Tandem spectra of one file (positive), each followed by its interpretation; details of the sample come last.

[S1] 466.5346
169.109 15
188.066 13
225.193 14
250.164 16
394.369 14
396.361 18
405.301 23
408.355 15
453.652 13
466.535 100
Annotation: Tentative composition C32H68N+. A better scan would help confirm this. Some main peaks are unassigned, so the spectrum may be mixed. Retention time: 9.8 min.

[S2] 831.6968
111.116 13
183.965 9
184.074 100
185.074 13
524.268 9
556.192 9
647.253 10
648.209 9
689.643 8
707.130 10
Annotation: Ion C47H96N2O7P+, likely [M+NH4]+ of C47H92NO7P; structure open. Retention time: 6.9 min.
Peaks:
- 111.116 C8H15+
- 183.965 C2H3NO7P+

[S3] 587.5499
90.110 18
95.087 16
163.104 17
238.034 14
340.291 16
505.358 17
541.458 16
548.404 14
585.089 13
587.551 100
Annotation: Ion formula C36H72N2NaO2+; adduct and structure open. Another ion of the same compound would help confirm this. Some main peaks are unassigned, so the spectrum may be mixed. Retention time: 10.2 min.

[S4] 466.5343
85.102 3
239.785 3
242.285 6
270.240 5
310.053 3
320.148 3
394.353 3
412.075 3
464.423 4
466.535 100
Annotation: Tentative composition C32H68N+. Retention time: 10.1 min.

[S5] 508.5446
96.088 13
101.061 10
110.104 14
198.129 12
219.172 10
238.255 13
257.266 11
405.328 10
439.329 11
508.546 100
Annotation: Tentative composition C34H70NO+. A better scan would help confirm this. Retention time: 9.6 min.

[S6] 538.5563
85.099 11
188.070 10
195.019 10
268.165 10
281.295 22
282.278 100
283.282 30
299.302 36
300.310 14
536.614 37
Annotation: Tentative composition C35H72NO2+. Some main peaks are unassigned, so the spectrum may be mixed. Retention time: 10.8 min.

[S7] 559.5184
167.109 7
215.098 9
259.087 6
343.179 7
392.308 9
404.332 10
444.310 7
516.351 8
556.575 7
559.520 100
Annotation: Tentative composition C34H68N2NaO2+. Another ion of the same compound would help confirm this. Retention time: 10.4 min.

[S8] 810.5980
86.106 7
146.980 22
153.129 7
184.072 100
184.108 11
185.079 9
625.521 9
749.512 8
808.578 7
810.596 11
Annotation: Likely the lipid PC 38:4 (C46H84NO8P, [M+H]+). Retention time: 11.9 min.
Peaks:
- 184.072 C5H15NO4P+
- 184.108 C6H19NO3P+
- 625.521 C41H69O4+
- 810.596 C46H85NO8P+ (precursor)

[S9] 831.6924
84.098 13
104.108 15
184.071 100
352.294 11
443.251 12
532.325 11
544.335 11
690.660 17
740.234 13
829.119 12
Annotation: Tentatively the lipid SM 42:1;O3 (C47H95N2O7P, [M+H]+). Retention time: 6.9 min.
Peaks:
- 104.108 C5H14NO+
- 184.071 C5H15NO4P+
- 352.294 C18H43NO3P+

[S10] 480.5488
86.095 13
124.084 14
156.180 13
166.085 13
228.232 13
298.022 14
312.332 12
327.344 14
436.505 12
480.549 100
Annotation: Tentative composition C33H70N+. A better scan would help confirm this. Retention time: 11.7 min.

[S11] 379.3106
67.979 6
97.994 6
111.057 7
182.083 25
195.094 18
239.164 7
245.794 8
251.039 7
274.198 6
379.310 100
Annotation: Tentative composition C24H40N2Na+. A better scan would help confirm this. Retention time: 8.0 min.

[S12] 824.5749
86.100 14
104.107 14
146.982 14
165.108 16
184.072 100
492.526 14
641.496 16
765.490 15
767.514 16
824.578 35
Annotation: Tentatively the lipid PC 38:4;O2 (C46H84NO10P, [M+H-H2O]+). Retention time: 9.0 min.
Peaks:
- 104.107 C5H14NO+
- 146.982 C4H4O4P+
- 184.072 C5H15NO4P+
- 767.514 C43H76O9P+ (loss of C3H7N)
- 824.578 C46H83NO9P+ (precursor)

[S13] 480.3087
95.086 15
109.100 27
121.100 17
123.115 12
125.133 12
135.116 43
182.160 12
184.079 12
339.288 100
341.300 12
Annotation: Tentative composition C23H47NO7P+. Class: Glycerophospholipids. Retention time: 6.8 min.
Peaks:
- 95.086 C7H11+
- 109.100 C8H13+
- 121.100 C9H13+
- 123.115 C9H15+
- 125.133 C9H17+
- 135.116 C10H15+
- 339.288 C21H39O3+

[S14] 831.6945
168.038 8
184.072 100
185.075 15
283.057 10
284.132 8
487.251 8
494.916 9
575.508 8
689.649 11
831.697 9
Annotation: Tentative composition C47H96N2O7P+. Retention time: 7.0 min.
Peaks:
- 184.072 C5H15NO4P+
- 831.697 C47H96N2O7P+ (precursor)

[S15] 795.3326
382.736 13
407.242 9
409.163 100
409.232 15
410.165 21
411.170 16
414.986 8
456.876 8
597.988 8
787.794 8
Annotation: Tentative composition C44H52NaO12+. Another ion of the same compound would help confirm this. Retention time: 5.6 min.
Peaks:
- 409.232 C24H34NaO4+

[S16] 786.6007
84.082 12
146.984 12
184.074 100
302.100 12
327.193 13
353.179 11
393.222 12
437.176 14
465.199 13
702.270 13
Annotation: Tentative composition C44H85NO8P+. Class: Glycerophospholipids. Retention time: 6.2 min.
Peaks:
- 146.984 C4H4O4P+

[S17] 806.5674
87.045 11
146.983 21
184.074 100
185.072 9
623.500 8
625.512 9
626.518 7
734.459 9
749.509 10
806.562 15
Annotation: Ion C46H81NO8P+, likely [M+H]+ of C46H80NO8P; structure open. Retention time: 10.6 min.
Peaks:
- 146.983 C4H4O4P+
- 749.509 C43H74O8P+ (loss of C3H7N)
- 806.562 C46H81NO8P+ (precursor)

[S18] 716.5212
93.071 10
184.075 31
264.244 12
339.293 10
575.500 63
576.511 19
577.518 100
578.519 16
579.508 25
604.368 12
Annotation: Tentative composition C39H75NO8P+. Class: Glycerophospholipids. Retention time: 7.7 min.
Peaks:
- 93.071 C7H9+
- 184.075 C12H10NO+
- 575.500 C37H67O4+
- 576.511 C33H71NO4P+
- 577.518 C37H69O4+
- 579.508 C33H72O5P+

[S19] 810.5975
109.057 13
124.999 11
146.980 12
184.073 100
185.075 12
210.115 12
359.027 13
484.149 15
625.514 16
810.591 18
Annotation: Likely the lipid PC 38:4 (C46H84NO8P, [M+H]+). Retention time: 7.3 min.
Peaks:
- 124.999 C2H6O4P+
- 810.591 C46H85NO8P+ (precursor)

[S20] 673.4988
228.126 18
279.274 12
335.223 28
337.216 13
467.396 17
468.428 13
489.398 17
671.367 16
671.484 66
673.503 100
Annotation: Tentative composition C39H70NaO7+. Another ion of the same compound would help confirm this. Retention time: 10.3 min.

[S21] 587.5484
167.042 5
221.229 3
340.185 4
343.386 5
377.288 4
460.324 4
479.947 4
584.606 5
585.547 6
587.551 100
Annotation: Ion formula C36H72N2NaO2+; adduct and structure open. Another ion of the same compound would help confirm this. Retention time: 10.3 min.

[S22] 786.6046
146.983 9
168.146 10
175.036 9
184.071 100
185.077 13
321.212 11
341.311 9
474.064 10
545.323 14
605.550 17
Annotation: Tentative composition C44H85NO8P+. Retention time: 6.3 min.
Peaks:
- 146.983 C4H4O4P+
- 175.036 C3H12O6P+
- 184.071 C5H15NO4P+
- 545.323 C28H50O8P+
- 605.550 C39H73O4+

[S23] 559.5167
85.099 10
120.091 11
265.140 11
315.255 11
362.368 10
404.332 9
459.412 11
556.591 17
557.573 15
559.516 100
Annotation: Tentative composition C34H68N2NaO2+. Another ion of the same compound would help confirm this. Retention time: 11.1 min.

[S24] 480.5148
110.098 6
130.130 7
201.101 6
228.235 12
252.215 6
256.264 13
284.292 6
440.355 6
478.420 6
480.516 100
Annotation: Tentative composition C32H66NO+. Retention time: 11.2 min.

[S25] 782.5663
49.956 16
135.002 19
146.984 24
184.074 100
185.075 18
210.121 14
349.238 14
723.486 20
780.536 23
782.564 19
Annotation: Ion C44H81NO8P+, likely [M+H]+ of C44H80NO8P; structure open. Class: Glycerophospholipids. Retention time: 7.0 min.
Peaks:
- 146.984 C4H4O4P+
- 349.238 C21H33O4+
- 782.564 C44H81NO8P+ (precursor)

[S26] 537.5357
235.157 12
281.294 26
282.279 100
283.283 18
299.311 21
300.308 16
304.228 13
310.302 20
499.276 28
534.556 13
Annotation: Tentative composition C34H69N2O2+. Retention time: 10.4 min.

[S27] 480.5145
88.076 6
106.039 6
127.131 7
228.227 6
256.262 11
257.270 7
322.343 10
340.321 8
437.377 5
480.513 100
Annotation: Tentative composition C32H66NO+. Retention time: 10.6 min.

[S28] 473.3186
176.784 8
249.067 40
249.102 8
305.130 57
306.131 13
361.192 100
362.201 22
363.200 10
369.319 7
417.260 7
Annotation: Ion C29H46O3P+, likely [M+H]+ of C29H45O3P; structure open. Retention time: 9.8 min.
Structure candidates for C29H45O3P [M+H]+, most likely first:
- CC(C)(C)c1ccc(OP(C)(=O)Oc2ccc(C(C)(C)C)cc2C(C)(C)C)c(C(C)(C)C)c1, p=25%
- bis(2,4-ditert-butylphenyl) methyl phosphite, COP(Oc1ccc(C(C)(C)C)cc1C(C)(C)C)Oc1ccc(C(C)(C)C)cc1C(C)(C)C, p=14%
- Cc1cc(C(C)(C)C)c(OP(O)Oc2ccc(C(C)(C)C)cc2C(C)(C)C)c(C(C)(C)C)c1, p=11%
- none of these, p=50%
Peaks:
- 305.130 C17H22O3P+
- 361.192 C21H30O3P+

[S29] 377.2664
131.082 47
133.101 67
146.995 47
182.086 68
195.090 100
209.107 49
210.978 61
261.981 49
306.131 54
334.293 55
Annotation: Low-mass fragments fit 133.101 C10H13+. Retention time: 8.0 min.

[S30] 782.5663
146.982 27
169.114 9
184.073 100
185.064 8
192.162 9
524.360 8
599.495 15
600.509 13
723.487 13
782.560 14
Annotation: Likely the lipid PC 36:4 (C44H80NO8P, [M+H]+). Retention time: 7.2 min.
Peaks:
- 146.982 C4H4O4P+
- 184.073 C5H15NO4P+
- 782.560 C44H81NO8P+ (precursor)

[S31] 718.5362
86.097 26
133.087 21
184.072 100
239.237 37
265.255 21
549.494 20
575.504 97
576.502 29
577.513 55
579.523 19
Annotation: Tentative composition C39H77NO8P+. Retention time: 7.5 min.
Peaks:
- 86.097 C5H12N+
- 184.072 C5H15NO4P+
- 239.237 C16H31O+
- 549.494 C32H70O4P+
- 575.504 C37H67O4+
- 577.513 C37H69O4+

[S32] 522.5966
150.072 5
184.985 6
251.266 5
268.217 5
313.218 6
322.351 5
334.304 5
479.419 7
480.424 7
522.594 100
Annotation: Tentative composition C36H76N+. Retention time: 11.9 min.

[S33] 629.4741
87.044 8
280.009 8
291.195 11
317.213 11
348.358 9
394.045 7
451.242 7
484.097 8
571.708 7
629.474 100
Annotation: Tentative composition C37H66NaO6+. Another ion of the same compound would help confirm this. Retention time: 11.2 min.

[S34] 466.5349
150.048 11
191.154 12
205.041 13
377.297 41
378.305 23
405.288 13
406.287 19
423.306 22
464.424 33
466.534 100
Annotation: Tentative composition C32H68N+. Some main peaks are unassigned, so the spectrum may be mixed. Retention time: 9.7 min.

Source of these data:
Study organism: Homo sapiens
Instrument: maXis
Preparation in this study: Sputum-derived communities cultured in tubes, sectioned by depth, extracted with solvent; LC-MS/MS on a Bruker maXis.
Material: sputum culture section
Study: 3D WinCF Tubes
Keywords: cystic fibrosis
